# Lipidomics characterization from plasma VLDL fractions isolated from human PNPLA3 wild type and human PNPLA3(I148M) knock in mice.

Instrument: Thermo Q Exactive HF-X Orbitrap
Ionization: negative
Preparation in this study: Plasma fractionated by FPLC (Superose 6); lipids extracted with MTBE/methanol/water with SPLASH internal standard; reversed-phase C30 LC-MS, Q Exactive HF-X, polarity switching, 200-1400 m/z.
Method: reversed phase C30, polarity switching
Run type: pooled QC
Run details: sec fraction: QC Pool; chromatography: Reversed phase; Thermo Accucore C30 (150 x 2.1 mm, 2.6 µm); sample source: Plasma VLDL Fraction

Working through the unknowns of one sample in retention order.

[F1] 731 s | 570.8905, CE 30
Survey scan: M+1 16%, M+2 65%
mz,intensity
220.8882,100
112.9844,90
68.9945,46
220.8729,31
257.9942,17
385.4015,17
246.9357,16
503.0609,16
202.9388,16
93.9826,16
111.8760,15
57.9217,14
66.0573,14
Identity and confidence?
Likely inorganic or metal-containing ion.

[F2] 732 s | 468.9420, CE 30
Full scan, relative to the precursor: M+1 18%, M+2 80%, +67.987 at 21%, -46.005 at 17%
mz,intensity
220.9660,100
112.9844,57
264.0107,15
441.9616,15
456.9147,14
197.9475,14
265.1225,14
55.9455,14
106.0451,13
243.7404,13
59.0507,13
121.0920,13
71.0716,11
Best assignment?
Likely inorganic or metal-containing ion.

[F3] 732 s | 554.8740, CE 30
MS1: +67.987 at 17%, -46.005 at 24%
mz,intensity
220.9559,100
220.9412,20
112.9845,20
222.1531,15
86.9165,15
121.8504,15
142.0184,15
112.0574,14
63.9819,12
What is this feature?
Likely inorganic or metal-containing ion.
